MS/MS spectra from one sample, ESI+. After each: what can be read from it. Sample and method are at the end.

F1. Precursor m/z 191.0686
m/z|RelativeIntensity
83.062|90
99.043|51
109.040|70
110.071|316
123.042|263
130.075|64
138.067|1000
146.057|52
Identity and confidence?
Small ions: 110.071 C5H8N3+. Formula: undetermined. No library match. RT 147 s.

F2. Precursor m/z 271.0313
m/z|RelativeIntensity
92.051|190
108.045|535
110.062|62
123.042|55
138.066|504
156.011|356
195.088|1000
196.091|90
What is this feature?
Formula candidates: C9H11N4O2S2+ (71% of fragment height). If right, neutral C9H10N4O2S2, [M+H]+. Under C9H11N4O2S2+: peaks explained: 156.011 C6H6NO2S+, 138.066 C6H8N3O+, 108.045 C6H6NO+. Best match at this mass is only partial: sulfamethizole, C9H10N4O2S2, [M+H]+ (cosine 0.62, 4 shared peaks). RT 149 s.

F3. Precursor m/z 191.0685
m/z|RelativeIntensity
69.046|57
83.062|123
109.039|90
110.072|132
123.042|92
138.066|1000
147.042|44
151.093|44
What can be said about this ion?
Small ions: 138.066 C6H8N3O+. Formula: undetermined. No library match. RT 150 s.

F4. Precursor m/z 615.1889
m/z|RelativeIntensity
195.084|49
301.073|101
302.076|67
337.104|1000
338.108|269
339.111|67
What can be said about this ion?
Formula: undetermined. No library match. RT 155 s.

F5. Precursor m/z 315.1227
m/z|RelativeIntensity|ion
91.053|34|
105.034|431|C7H5O+ benzoyl
123.078|34|
149.060|1000|C9H9O2+ (*CCOC(=O)c1ccccc1)
150.063|115|
Which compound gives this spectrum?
[M+H]+ of C18H18O5, probably Diethylene glycol dibenzoate, O=C(OCCOCCOC(=O)c1ccccc1)c1ccccc1. RT 170 s.
Structure candidates for C18H18O5 [M+H]+, most likely first: 0.72 Diethylene glycol dibenzoate, O=C(OCCOCCOC(=O)c1ccccc1)c1ccccc1 | 0.28 something else

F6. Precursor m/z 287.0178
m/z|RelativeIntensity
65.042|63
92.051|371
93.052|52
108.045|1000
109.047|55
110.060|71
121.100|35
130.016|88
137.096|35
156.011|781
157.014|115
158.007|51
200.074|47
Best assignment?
Small ions: 110.060 C6H8NO+, 108.045 C6H6NO+. Formula: undetermined. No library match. RT 193 s.

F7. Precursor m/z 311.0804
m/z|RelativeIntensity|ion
92.050|98|C6H6N+ (*c1ccc(N)cc1)
108.045|338|C6H6NO+
141.054|34|
154.061|91|C6H8N3O2+ (*Nc1cc(OC)nc(OC)n1)
155.068|59|
156.011|388|C6H6NO2S+ (*S(=O)(=O)c1ccc(N)cc1)
156.077|1000|C6H10N3O2+ (*Nc1cc(OC)nc(OC)n1)
157.015|33|
157.079|62|
173.058|75|
218.023|80|C6H8N3O4S+ (*S(=O)(=O)Nc1cc(OC)nc(OC)n1)
230.081|51|
245.102|109|
311.082|171|C12H15N4O4S+ (precursor)
What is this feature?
[M+H]+ of C12H14N4O4S, probably Sulfadimethoxine, COc1cc(NS(=O)(=O)c2ccc(N)cc2)nc(OC)n1. RT 231 s.
Structure candidates for C12H14N4O4S [M+H]+, most likely first: 0.79 Sulfadimethoxine, COc1cc(NS(=O)(=O)c2ccc(N)cc2)nc(OC)n1 | 0.09 sulphamoprine, COc1cc(OC)nc(NS(=O)(=O)c2ccc(N)cc2)n1 | 0.05 Sulfadoxine, COc1ncnc(NS(=O)(=O)c2ccc(N)cc2)c1OC | 0.07 something else

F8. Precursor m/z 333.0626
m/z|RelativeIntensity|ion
97.067|30|
105.034|307|C7H5O+
106.038|42|
123.081|41|C8H11O+
149.060|1000|C9H9O2+
150.061|90|
333.062|224|C12H14N4NaO4S+ (precursor)
Annotation?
[M+Na]+ of C12H14N4O4S, probably Sulfadimethoxine, COc1cc(NS(=O)(=O)c2ccc(N)cc2)nc(OC)n1. This ion alone may not settle the call. RT 232 s.

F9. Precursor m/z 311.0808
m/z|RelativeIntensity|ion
92.050|110|C6H6N+ (*c1ccc(N)cc1)
108.045|379|C6H6NO+
127.051|41|C5H7N2O2+
141.053|39|
154.061|98|C6H8N3O2+ (*Nc1cc(OC)nc(OC)n1)
155.068|71|
156.011|368|C6H6NO2S+ (*S(=O)(=O)c1ccc(N)cc1)
156.077|1000|C6H10N3O2+ (*Nc1cc(OC)nc(OC)n1)
157.080|70|
173.058|77|
218.023|74|C6H8N3O4S+ (*S(=O)(=O)Nc1cc(OC)nc(OC)n1)
230.080|40|
245.104|106|C12H13N4O2+ loss of H2O2S
311.081|157|C12H15N4O4S+ (precursor)
What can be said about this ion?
[M+H]+ of C12H14N4O4S, probably Sulfadimethoxine, COc1cc(NS(=O)(=O)c2ccc(N)cc2)nc(OC)n1. RT 233 s.
Structure candidates for C12H14N4O4S [M+H]+, most likely first: 0.79 Sulfadimethoxine, COc1cc(NS(=O)(=O)c2ccc(N)cc2)nc(OC)n1 | 0.09 sulphamoprine, COc1cc(OC)nc(NS(=O)(=O)c2ccc(N)cc2)n1 | 0.05 Sulfadoxine, COc1ncnc(NS(=O)(=O)c2ccc(N)cc2)c1OC | 0.07 something else

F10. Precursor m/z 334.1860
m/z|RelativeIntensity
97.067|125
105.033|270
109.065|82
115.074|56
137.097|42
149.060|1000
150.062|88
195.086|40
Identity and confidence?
Formula candidates: C15H28NO7+ (71% of fragment height). Under C15H28NO7+: fragments: 149.060 C9H9O2+, 137.097 C9H13O+, 109.065 C7H9O+, 105.033 C7H5O+. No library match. RT 288 s.

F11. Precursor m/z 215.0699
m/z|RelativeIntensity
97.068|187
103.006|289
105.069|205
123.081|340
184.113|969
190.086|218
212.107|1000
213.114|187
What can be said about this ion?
Small ions: 123.081 C8H11O+, 105.069 C8H9+. Formula: undetermined. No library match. RT 338 s.

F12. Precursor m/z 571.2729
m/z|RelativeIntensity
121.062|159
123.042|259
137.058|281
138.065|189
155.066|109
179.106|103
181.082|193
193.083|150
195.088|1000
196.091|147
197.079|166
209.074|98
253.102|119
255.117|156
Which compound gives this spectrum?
Formula: undetermined. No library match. RT 392 s.

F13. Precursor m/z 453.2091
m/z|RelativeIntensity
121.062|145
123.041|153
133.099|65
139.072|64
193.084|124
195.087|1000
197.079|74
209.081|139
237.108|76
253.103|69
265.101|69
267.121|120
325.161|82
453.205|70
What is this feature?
Formula: undetermined. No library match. RT 453 s.

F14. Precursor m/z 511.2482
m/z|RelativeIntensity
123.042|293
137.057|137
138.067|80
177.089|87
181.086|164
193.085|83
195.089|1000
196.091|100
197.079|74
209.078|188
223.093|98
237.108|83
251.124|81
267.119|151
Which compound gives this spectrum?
Small ions: 138.067 C6H8N3O+. Formula: undetermined. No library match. RT 473 s.

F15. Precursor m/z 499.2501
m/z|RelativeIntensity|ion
121.062|96|
123.041|380|
137.061|93|
179.105|101|C9H16NaO2+
181.084|202|
193.083|130|
195.088|1000|
196.091|113|
197.078|104|
211.093|98|
223.093|96|
251.130|93|
255.120|154|
267.120|106|
What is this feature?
Tentative composition C23H40NaO10+. RT 474 s.

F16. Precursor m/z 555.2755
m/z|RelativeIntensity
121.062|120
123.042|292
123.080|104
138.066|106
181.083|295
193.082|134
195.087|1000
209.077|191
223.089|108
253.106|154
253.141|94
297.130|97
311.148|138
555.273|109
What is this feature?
Small ions: 138.066 C6H8N3O+, 123.080 C8H11O+. Formula: undetermined. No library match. RT 491 s.

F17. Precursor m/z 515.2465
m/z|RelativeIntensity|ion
123.041|428|
137.057|337|
139.075|144|
165.052|189|
179.068|144|
181.082|339|
195.088|1000|
196.092|154|
197.079|177|
209.079|148|
211.094|182|C7H11N6O2+
223.094|217|
237.110|327|
255.121|235|
Which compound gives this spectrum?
Tentative composition C21H35N6O9+. The call may need more than this one scan. RT 499 s.

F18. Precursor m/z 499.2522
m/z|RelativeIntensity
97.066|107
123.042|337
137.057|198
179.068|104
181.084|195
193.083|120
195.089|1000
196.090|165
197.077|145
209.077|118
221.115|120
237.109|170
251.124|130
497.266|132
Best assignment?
Formula: undetermined. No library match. RT 507 s.

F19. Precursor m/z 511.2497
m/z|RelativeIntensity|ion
109.102|79|C8H13+
121.101|84|C9H13+
123.040|205|
137.056|131|
181.081|135|
193.082|102|
195.088|1000|
197.077|80|
209.079|96|
223.093|105|
235.129|97|
237.111|128|
256.267|111|
267.119|165|
Annotation?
Tentative composition C22H35N6O8+. The call may need more than this one scan. RT 519 s.
Structure candidates for C22H34N6O8 [M+H]+, most likely first: 0.45 CC(NC(=O)C1CCCN1C(=O)CNC(=O)C1CC(O)CN1C(=O)C1CCCN1C(=O)CN)C(=O)O | 0.55 something else

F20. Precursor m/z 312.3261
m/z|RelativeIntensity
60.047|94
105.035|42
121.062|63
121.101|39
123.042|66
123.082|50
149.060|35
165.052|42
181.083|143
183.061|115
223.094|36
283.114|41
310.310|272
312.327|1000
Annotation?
Tentative composition C20H42NO+. A better scan would help confirm this. RT 538 s.

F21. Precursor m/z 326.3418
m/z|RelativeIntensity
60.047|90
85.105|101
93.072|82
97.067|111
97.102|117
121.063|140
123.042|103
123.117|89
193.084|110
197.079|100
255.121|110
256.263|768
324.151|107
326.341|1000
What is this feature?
Likely formula C21H43NO ([M+H]+, ion C21H44NO+). RT 540 s.

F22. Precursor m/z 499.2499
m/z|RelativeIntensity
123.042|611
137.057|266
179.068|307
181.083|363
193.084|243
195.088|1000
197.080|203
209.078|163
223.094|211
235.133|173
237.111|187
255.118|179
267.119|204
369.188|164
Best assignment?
Tentative composition C23H40NaO10+. RT 540 s.

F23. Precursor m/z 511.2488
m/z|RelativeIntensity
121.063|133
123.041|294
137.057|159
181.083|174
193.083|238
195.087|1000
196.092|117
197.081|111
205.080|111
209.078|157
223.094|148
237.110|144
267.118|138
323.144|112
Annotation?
Tentative composition C22H35N6O8+. The call may need more than this one scan. RT 559 s.
Structure candidates for C22H34N6O8 [M+H]+, most likely first: 0.45 CC(NC(=O)C1CCCN1C(=O)CNC(=O)C1CC(O)CN1C(=O)C1CCCN1C(=O)CN)C(=O)O | 0.55 something else

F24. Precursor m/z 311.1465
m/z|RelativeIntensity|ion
60.048|335|
85.101|347|C6H13+
102.091|196|
109.102|166|C8H13+
121.062|432|
121.103|185|
123.042|389|
123.081|324|C8H11O+
181.084|1000|
183.061|274|
221.116|256|C11H18NaO3+ loss of C3H6O3
309.129|305|
309.165|267|
311.150|369|
Which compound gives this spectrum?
Tentative composition C14H24NaO6+. The call may need more than this one scan. RT 560 s.

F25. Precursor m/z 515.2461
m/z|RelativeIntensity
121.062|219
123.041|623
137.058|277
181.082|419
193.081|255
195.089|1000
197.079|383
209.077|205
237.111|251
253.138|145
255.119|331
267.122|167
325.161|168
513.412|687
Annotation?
Tentative composition C21H35N6O9+. The call may need more than this one scan. RT 561 s.

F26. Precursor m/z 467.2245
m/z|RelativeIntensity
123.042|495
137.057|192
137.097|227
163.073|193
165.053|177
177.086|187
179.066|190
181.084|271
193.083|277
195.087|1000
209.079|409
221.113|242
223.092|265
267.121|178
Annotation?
Small ions: 137.097 C9H13O+. Formula: undetermined. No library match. RT 563 s.

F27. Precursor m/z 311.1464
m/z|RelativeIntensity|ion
95.048|144|
97.064|156|C6H9O+
109.101|220|C8H13+
121.063|190|
121.101|139|C9H13+
123.042|364|
123.083|280|
137.059|155|
181.083|1000|
183.066|295|
237.110|179|
309.129|390|
309.167|299|
311.151|211|
What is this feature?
Tentative composition C14H24NaO6+. The call may need more than this one scan. RT 567 s.

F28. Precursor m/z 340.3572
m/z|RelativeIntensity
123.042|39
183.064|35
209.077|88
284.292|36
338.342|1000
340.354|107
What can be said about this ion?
Tentative composition C22H46NO+. A better scan would help confirm this. RT 570 s.

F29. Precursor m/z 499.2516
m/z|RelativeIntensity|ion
123.041|563|
137.057|219|
165.050|131|
179.103|127|
181.083|310|
195.087|1000|
196.091|155|
197.078|186|
209.079|142|
223.094|240|
237.111|196|
253.104|170|C11H18NaO5+
255.122|231|
309.168|164|C15H26NaO5+
What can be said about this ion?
Tentative composition C23H40NaO10+. RT 572 s.

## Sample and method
Instrument: maXis
Preparation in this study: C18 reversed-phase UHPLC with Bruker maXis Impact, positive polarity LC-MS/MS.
Sample metadata: run type: standard; material: standard mix
Dataset: Rat Pelvic Floor Muscles Test Dataset Upload 2
Tags: rat, pelvic floor muscles, pregnancy
Repository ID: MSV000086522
